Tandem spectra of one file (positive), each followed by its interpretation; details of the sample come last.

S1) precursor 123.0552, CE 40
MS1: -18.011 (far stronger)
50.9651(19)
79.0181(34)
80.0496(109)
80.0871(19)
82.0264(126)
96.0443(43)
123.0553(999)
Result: Best ion formula, uncertain: C6H7N2O+. Estimated probability 0.88. Eluted at 573 s.
Peaks: 79.0181 = C5H3O+ loss of CH4N2; 80.0496 = C5H6N+ loss of HNCO; 96.0443 = C5H6NO+ loss of HCN; 123.0553 = C6H7N2O+ (precursor)

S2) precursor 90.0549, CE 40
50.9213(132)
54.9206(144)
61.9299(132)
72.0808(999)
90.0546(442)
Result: Best ion formula, uncertain: C3H8NO2+. Possibly formed in the source. Some main peaks are unassigned, so the spectrum may be mixed. Eluted at 580 s.

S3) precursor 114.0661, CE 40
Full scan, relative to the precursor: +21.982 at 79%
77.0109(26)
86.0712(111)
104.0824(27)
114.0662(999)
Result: Likely formula C4H7N3O ([M+H]+, ion C4H8N3O+). Estimated probability 0.78. Eluted at 583 s.
Candidates for C4H7N3O [M+H]+, with the chance of each: 0.30 Creatinine, CN1CC(=O)NC1=N; 0.70 none of these
Peaks: 86.0712 = C3H8N3+ loss of CO; 114.0662 = C4H8N3O+ (precursor)

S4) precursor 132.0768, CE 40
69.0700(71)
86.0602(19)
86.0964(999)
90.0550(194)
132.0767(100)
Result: Composition C4H10N3O2+; not identified further. Some main peaks are unassigned, so the spectrum may be mixed. The spectrum may be mixed. Eluted at 583 s.

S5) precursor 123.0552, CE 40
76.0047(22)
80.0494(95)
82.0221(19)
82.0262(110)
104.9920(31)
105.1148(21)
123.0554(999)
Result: Composition C6H7N2O+; not identified further. The spectrum may be mixed. Eluted at 585 s.

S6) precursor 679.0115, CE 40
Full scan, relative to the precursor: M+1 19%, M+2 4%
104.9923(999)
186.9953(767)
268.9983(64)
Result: Probably not a sample metabolite as such: salt cluster ion, C16H24O16Na9+. Estimated probability 0.62. Eluted at 591 s.

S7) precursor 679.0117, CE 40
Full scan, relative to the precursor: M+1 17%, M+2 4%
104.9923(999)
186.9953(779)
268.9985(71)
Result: Probably not a sample metabolite as such: salt cluster ion, C16H24O16Na9+. Estimated probability 0.62. Eluted at 604 s.

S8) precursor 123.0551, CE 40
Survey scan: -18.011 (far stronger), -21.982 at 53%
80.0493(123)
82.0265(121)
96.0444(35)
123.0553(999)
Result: Best ion formula, uncertain: C6H7N2O+. Estimated probability 0.85. Eluted at 609 s.
Peaks: 80.0493 = C5H6N+ loss of HNCO; 96.0444 = C5H6NO+ loss of HCN; 123.0553 = C6H7N2O+ (precursor)

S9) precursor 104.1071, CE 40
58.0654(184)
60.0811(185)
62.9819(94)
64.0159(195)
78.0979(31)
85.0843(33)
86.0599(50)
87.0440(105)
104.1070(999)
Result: Tentatively Choline, C[N+](C)(C)CCO (C5H14NO, [M]+). The spectrum may be mixed. Eluted at 611 s.

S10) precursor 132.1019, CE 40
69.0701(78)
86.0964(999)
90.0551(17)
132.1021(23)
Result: [M+H]+ of C6H13NO2; a weak lead is Leucine, CC(C)CC(N)C(=O)O or something close to it. Likely class: Carboxylic acids and derivatives. Estimated probability 0.55. Eluted at 612 s.
Candidates for C6H13NO2 [M+H]+, with the chance of each: 0.27 Leucine, CC(C)CC(N)C(=O)O; 0.10 Isoleucine, CCC(C)C(N)C(=O)O; 0.63 none of these
Peaks: 69.0701 = C5H9+ loss of CH5NO2; 86.0964 = C5H12N+ loss of CH2O2; 132.1021 = C6H14NO2+ (precursor)

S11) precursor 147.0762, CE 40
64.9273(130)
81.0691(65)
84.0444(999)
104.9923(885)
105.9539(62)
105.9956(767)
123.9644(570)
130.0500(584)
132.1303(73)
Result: Tentatively Glutamine, NC(=O)CCC(N)C(=O)O (C5H10N2O3, [M+H]+). Some main peaks are unassigned, so the spectrum may be mixed. The spectrum may be mixed. Eluted at 619 s.

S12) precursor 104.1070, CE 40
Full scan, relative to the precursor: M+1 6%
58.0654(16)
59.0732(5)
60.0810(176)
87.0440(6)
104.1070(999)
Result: [M]+ of C5H14NO; a weak lead is Choline, C[N+](C)(C)CCO or something close to it. Likely class: Organonitrogen compounds. Estimated probability 0.62. Eluted at 622 s.
Candidates for C5H14NO [M]+, with the chance of each: 0.47 Choline, C[N+](C)(C)CCO; 0.53 none of these
Peaks: 58.0654 = C3H8N+ loss of C2H6O; 60.0810 = C3H10N+ loss of C2H4O; 104.1070 = C5H14NO+ (precursor)

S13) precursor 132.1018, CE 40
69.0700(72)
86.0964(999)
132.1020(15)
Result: [M+H]+ of C6H13NO2; a weak lead is Isoleucine, CCC(C)C(N)C(=O)O or something close to it. Likely class: Carboxylic acids and derivatives. Estimated probability 0.53. Eluted at 624 s.
Candidates for C6H13NO2 [M+H]+, with the chance of each: 0.26 Isoleucine, CCC(C)C(N)C(=O)O; 0.09 Leucine, CC(C)CC(N)C(=O)O; 0.03 Norleucine, CCCCC(N)C(=O)O; 0.62 none of these
Peaks: 69.0700 = C5H9+ loss of CH5NO2; 86.0964 = C5H12N+ loss of CH2O2; 132.1020 = C6H14NO2+ (precursor)

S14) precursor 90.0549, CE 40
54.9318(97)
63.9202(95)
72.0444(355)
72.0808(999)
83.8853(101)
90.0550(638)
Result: Likely formula C3H7NO2 ([M+H]+, ion C3H8NO2+). Eluted at 625 s.

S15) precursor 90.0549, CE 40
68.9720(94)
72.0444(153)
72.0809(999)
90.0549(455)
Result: Likely formula C3H7NO2 ([M+H]+, ion C3H8NO2+). Eluted at 637 s.

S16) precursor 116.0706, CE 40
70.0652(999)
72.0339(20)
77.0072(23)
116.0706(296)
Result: Likely formula C5H9NO2 ([M+H]+, ion C5H10NO2+). Likely class: Carboxylic acids and derivatives. Estimated probability 0.81. Eluted at 637 s.
Candidates for C5H9NO2 [M+H]+, with the chance of each: 0.36 Proline, O=C(O)C1CCCN1; 0.05 Allylglycine, C=CCC(N)C(=O)O; 0.59 none of these
Peaks: 70.0652 = C4H8N+ loss of CH2O2; 116.0706 = C5H10NO2+ (precursor)

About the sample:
Source: Mus musculus
Acquired on: Thermo Q Exactive Plus Orbitrap
Study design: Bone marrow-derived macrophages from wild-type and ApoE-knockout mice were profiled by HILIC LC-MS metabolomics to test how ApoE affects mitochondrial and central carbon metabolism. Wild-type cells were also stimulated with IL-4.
Sample metadata: treatment: untreated; material: bone marrow-derived macrophages; genotype: ApoE knockout; chromatography: HILIC; XBridge Amide (100 x 4.6mm, 3.5um)
Project: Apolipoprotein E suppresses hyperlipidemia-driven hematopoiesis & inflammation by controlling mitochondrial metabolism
